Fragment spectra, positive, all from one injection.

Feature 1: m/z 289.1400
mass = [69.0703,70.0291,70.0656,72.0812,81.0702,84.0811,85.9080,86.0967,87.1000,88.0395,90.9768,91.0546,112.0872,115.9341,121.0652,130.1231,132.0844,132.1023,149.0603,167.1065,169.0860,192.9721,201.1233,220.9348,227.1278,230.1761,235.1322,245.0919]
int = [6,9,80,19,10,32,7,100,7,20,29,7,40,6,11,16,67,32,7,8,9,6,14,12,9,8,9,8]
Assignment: Likely formula C12H20N2O6 ([M+H]+, ion C12H21N2O6+). A better scan would help confirm this. Confidence 0.91. Retention time: 127 s.
Annotated peaks: 201.1233: C9H17N2O3+ (C3H4O3 lost); 169.0860: C9H13O3+; 167.1065: C10H15O2+; 149.0603: C9H9O2+; 132.1023: C6H14NO2+; 130.1231: C7H16NO+; 121.0652: C8H9O+; 91.0546: C7H7+; 88.0395: C3H6NO2+; 86.0967: C5H12N+; 84.0811: C5H10N+; 81.0702: C6H9+; 72.0812: C4H10N+; 70.0656: C4H8N+; 70.0291: C3H4NO+; 69.0703: C5H9+

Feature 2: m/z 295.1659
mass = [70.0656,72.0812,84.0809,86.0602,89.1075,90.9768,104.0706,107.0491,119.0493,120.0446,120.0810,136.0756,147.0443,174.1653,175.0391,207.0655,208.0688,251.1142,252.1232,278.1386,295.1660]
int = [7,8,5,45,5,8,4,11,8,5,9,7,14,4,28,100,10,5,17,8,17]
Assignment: [M+H]+ of C15H22N2O4; best candidate, uncertain: Sinapoylputrescine, COc1cc(C=CC(=O)NCCCCN)cc(OC)c1O. Confidence 0.68. Retention time: 124 s.
Structure candidates for C15H22N2O4 [M+H]+, most likely first: Sinapoylputrescine, COc1cc(C=CC(=O)NCCCCN)cc(OC)c1O: 0.68; not listed: 0.32
Annotated peaks: 295.1660: precursor; 278.1386: C15H20NO4+ (NH3 lost); 252.1232: C13H18NO4+ (C2H5N lost); 207.0655: C11H11O4+ (C4H12N2 lost); 147.0443: C9H7O2+; 136.0756: C8H10NO+; 120.0810: C8H10N+; 120.0446: C7H6NO+; 119.0493: C8H7O+; 107.0491: C7H7O+; 104.0706: C4H10NO2+; 89.1075: C4H13N2+; 86.0602: C4H8NO+; 84.0809: C5H10N+; 72.0812: C4H10N+; 70.0656: C4H8N+

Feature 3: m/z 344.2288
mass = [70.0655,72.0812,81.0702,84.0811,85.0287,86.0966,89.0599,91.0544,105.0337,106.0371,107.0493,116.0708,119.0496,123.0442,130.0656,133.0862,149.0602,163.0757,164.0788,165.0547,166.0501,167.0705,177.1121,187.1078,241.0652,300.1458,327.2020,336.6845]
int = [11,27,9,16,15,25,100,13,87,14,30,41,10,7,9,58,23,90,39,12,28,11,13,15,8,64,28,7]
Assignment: The ion is C14H34NO8+. Class: Organooxygen compounds. A better scan would help confirm this. Confidence 0.96. Retention time: 124 s.
Annotated peaks: 327.2020: C14H31O8+ (NH3 lost); 177.1121: C8H17O4+; 167.0705: C9H11O3+; 165.0547: C9H9O3+; 163.0757: C10H11O2+; 149.0602: C9H9O2+; 133.0862: C6H13O3+; 123.0442: C7H7O2+; 119.0496: C8H7O+; 107.0493: C7H7O+; 105.0337: C7H5O+; 91.0544: C7H7+; 89.0599: C4H9O2+; 85.0287: C4H5O2+; 81.0702: C6H9+

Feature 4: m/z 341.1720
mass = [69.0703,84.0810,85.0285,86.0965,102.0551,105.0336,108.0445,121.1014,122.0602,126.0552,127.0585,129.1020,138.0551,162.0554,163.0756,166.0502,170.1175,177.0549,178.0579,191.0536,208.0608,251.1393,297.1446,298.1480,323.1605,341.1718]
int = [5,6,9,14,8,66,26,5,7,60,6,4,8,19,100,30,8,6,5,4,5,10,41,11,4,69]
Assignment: Best ion formula, uncertain: C16H25N2O6+. Confidence 0.50. Retention time: 123 s.
Annotated peaks: 341.1718: precursor; 323.1605: C16H23N2O5+ (H2O lost); 297.1446: C14H21N2O5+ (C2H4O lost); 251.1393: C13H19N2O3+ (C3H6O3 lost); 208.0608: C10H10NO4+; 177.0549: C10H9O3+; 170.1175: C9H16NO2+; 166.0502: C8H8NO3+; 163.0756: C10H11O2+; 162.0554: C9H8NO2+; 138.0551: C7H8NO2+; 129.1020: C6H13N2O+; 126.0552: C6H8NO2+; 122.0602: C7H8NO+; 121.1014: C9H13+; 108.0445: C6H6NO+; 105.0336: C7H5O+; 102.0551: C4H8NO2+; 86.0965: C5H12N+; 85.0285: C4H5O2+; 84.0810: C5H10N+; 69.0703: C5H9+

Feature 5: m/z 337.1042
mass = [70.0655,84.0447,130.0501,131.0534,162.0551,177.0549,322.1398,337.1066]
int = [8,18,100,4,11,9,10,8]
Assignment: By mass alone: 130.0501 C5H8NO3+, 84.0447 C4H6NO+, 70.0655 C4H8N+. Retention time: 128 s.

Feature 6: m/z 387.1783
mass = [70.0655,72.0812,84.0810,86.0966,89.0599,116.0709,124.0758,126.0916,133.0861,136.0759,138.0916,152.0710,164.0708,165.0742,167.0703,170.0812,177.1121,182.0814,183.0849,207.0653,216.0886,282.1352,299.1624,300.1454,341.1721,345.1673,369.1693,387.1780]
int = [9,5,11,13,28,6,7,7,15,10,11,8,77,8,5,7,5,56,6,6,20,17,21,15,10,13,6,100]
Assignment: Mass differences fit C2H2O to 345.1673, CH2O2 to 341.1721. By mass alone: 170.0812 C8H12NO3+, 152.0710 C8H10NO2+, 138.0916 C8H12NO+, 136.0759 C8H10NO+, 133.0861 C6H13O3+, 126.0916 C7H12NO+, 124.0758 C7H10NO+, 116.0709 C5H10NO2+, 89.0599 C4H9O2+, 86.0966 C5H12N+, 84.0810 C5H10N+, 72.0812 C4H10N+, 70.0655 C4H8N+. Retention time: 128 s.

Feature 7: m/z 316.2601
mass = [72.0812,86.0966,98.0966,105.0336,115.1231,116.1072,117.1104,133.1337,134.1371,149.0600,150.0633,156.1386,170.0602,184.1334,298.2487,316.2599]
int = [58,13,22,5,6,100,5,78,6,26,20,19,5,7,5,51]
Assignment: Likely formula C16H33N3O3 ([M+H]+, ion C16H34N3O3+). Class: Carboxylic acids and derivatives. Confidence 0.83. Retention time: 130 s.
Annotated peaks: 316.2599: precursor; 298.2487: C16H32N3O2+ (H2O lost); 184.1334: C10H18NO2+; 156.1386: C9H18NO+; 149.0600: C9H9O2+; 133.1337: C6H17N2O+; 116.1072: C6H14NO+; 115.1231: C6H15N2+; 105.0336: C7H5O+; 98.0966: C6H12N+; 86.0966: C5H12N+; 72.0812: C4H10N+

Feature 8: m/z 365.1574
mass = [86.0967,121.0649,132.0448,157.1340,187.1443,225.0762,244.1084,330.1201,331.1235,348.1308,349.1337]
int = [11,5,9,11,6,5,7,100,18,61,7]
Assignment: Best ion formula, uncertain: C15H21N6O5+. A better scan would help confirm this. Confidence 0.70. Retention time: 123 s.
Annotated peaks: 348.1308: C15H18N5O5+ (NH3 lost); 330.1201: C15H16N5O4+ (H2O + NH3 lost); 244.1084: C13H14N3O2+; 225.0762: C11H13O5+; 157.1340: C8H17N2O+; 132.0448: C8H6NO+; 121.0649: C8H9O+; 86.0967: C5H12N+

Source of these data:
Organism or sample type: Mus musculus
Instrument: Q Exactive
Study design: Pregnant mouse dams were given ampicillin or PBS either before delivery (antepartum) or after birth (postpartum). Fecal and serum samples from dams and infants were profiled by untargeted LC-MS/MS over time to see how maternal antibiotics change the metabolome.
Material: feces
Method: C18 positive mode DDA Q Exactive
Project: Maternal Infant Mouse Antibiotics
